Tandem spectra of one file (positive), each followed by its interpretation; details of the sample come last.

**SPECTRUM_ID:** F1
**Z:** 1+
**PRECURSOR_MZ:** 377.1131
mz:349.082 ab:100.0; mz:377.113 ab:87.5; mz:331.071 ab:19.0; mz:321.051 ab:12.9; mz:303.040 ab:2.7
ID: Unassigned. RT 65.6 min.

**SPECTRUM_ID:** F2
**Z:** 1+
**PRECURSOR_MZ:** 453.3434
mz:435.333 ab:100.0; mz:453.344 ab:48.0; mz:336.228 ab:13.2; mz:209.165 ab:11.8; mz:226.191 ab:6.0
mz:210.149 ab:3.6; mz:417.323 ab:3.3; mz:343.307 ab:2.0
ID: Not annotated. RT 64.3 min.

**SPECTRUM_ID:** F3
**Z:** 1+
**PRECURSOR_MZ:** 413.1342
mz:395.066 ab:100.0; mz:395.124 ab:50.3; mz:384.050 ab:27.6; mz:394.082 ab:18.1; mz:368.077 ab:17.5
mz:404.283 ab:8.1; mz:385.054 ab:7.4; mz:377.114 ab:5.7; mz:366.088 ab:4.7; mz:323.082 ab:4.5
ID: Unassigned. RT 67.2 min.

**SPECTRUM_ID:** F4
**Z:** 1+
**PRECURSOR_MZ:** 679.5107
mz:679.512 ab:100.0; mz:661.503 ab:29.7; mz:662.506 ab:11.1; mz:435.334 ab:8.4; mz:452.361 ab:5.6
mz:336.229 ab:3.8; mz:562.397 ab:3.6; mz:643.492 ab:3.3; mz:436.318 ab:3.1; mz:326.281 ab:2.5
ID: Unassigned. RT 67.7 min.

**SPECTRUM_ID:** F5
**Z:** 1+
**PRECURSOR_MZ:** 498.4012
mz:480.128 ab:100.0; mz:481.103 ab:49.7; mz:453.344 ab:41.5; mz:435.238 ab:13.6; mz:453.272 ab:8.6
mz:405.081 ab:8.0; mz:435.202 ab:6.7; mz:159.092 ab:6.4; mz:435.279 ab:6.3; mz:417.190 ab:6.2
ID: Small ions: 159.092 C10H11N2+. RT 66.5 min.

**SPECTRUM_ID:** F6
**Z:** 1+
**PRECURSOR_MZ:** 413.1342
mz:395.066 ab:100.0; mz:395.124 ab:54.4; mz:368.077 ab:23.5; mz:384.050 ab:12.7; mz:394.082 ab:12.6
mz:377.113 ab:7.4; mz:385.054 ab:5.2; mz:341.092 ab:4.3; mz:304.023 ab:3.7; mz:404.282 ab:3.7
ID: No confident match or formula. RT 66.1 min.

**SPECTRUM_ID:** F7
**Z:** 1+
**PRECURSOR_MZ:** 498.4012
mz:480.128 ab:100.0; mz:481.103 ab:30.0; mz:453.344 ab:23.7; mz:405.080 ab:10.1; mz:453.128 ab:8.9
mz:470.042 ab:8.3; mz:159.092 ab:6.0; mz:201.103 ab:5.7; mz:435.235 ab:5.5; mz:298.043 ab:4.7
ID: Small ions: 159.092 C10H11N2+. RT 65.4 min.

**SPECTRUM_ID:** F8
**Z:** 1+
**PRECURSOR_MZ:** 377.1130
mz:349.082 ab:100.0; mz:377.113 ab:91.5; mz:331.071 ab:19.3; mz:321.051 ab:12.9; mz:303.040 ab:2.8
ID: Unassigned. RT 64.5 min.

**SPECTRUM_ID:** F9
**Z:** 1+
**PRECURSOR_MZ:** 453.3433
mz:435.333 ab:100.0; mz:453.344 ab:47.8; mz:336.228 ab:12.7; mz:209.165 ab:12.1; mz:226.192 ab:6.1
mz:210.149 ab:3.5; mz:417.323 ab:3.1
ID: Unknown. RT 66.0 min.

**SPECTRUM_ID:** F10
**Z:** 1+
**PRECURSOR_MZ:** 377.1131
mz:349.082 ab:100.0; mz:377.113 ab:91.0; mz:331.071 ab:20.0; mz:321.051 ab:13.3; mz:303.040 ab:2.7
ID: Unassigned. RT 65.0 min.

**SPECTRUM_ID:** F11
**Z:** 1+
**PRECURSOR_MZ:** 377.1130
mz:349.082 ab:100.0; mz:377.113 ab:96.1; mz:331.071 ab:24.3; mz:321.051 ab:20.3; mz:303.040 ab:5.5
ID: Unassigned. RT 64.0 min.

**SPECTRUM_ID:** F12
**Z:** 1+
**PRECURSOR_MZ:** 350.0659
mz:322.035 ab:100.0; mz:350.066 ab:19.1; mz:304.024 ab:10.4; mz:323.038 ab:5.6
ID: No annotation. RT 66.8 min.

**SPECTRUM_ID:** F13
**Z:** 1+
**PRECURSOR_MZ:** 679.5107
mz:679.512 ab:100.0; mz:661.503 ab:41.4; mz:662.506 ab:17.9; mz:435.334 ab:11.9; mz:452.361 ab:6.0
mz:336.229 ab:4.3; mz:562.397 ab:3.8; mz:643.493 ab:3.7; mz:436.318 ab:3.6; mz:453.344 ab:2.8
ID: No annotation. RT 66.4 min.

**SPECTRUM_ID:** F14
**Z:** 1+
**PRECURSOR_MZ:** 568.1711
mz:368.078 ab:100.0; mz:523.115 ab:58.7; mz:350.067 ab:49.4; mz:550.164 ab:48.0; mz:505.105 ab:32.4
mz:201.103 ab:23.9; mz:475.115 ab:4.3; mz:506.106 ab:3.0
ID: Not annotated. RT 66.7 min.

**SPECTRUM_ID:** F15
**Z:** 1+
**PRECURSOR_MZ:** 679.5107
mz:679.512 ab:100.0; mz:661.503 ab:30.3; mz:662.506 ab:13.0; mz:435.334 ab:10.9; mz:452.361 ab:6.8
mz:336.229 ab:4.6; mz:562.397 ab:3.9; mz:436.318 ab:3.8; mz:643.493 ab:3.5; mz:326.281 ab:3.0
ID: Unassigned. RT 66.9 min.

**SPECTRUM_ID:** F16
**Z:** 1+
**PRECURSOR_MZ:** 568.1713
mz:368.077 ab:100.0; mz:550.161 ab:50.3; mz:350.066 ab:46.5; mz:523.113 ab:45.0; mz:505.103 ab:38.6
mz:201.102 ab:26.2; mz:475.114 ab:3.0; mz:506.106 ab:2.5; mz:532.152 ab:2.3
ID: No confident match or formula. RT 66.2 min.

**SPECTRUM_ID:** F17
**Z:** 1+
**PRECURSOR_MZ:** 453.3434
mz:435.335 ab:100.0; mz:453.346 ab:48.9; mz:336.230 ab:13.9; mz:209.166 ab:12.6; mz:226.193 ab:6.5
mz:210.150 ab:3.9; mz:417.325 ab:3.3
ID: No annotation. RT 64.9 min.

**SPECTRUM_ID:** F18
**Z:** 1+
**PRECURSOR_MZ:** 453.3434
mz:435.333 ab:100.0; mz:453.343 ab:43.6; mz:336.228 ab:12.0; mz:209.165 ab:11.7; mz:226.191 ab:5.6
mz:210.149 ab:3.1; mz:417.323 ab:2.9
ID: No confident match or formula. RT 67.1 min.

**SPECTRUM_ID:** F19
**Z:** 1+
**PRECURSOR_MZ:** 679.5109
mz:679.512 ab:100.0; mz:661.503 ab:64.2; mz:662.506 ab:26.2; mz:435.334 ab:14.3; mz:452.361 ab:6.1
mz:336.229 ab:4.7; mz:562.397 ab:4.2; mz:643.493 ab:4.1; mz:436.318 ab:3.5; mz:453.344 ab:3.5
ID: Not annotated. RT 65.7 min.

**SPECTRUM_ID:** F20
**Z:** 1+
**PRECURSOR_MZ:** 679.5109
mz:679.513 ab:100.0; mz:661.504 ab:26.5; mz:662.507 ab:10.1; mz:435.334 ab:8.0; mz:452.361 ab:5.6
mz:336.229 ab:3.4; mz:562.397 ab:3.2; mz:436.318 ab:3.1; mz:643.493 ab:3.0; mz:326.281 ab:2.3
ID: Unassigned. RT 64.4 min.

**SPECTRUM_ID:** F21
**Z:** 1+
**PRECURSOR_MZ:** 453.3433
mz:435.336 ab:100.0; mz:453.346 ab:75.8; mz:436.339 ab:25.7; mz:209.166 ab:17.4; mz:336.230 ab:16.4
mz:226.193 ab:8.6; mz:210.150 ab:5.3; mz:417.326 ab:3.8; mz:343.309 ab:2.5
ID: Unknown. RT 63.5 min.

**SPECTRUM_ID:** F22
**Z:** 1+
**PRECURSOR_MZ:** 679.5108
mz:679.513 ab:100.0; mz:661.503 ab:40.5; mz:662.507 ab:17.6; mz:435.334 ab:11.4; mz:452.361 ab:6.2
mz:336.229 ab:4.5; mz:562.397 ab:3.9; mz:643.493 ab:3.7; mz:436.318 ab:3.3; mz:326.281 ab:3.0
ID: Unknown. RT 65.1 min.

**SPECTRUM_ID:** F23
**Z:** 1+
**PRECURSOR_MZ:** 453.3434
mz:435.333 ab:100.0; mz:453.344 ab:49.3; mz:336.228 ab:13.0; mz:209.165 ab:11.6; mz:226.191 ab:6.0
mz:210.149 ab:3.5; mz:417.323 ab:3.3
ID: Not annotated. RT 66.5 min.

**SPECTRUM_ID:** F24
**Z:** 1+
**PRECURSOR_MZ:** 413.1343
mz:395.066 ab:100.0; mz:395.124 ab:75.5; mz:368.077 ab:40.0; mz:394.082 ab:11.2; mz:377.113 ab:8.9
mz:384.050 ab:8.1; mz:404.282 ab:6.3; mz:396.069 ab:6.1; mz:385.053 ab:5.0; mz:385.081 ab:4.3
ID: No confident match or formula. RT 67.8 min.

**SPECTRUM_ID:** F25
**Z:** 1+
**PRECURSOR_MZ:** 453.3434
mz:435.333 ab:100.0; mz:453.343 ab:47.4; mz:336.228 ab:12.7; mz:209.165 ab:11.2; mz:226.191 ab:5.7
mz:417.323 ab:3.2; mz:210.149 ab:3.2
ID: Unassigned. RT 65.4 min.

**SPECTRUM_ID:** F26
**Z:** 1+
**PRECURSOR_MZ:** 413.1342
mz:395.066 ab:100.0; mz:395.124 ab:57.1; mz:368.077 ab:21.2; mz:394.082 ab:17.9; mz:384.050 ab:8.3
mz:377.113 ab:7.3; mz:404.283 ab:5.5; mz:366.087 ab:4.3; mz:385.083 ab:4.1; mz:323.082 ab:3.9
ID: Unknown. RT 63.9 min.

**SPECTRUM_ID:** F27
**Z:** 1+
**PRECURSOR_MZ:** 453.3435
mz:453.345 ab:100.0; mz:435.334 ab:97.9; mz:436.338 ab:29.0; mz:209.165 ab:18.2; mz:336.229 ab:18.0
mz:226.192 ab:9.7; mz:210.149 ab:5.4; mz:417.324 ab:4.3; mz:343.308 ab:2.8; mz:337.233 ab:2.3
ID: No confident match or formula. RT 65.2 min.

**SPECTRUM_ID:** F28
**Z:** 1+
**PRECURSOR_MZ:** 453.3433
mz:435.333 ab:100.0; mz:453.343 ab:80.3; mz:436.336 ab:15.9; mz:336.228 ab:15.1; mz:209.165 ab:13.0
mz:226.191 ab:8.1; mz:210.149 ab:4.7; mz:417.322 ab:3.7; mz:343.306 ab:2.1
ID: No annotation. RT 67.6 min.

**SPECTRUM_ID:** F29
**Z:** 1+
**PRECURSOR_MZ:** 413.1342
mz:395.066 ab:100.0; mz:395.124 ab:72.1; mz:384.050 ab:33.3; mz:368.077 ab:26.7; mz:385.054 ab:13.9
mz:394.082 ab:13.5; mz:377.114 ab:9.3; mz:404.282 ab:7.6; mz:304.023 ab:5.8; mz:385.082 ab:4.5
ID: No annotation. RT 66.7 min.

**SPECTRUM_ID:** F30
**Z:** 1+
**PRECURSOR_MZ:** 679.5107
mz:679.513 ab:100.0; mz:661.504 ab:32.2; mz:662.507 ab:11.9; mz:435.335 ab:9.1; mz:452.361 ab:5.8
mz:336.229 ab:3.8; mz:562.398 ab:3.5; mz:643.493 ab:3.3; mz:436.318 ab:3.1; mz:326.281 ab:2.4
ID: Unassigned. RT 63.9 min.

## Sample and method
Source given for the study: environmental samples
Instrument: LTQ Orbitrap Velos Pro
Health: hydraulic fracturing impacted
Microcosm type: abiotic
Treatment: DBNPA biocide
Material: stream water
Setting: Alex Branch stream
Time: day 14
Title: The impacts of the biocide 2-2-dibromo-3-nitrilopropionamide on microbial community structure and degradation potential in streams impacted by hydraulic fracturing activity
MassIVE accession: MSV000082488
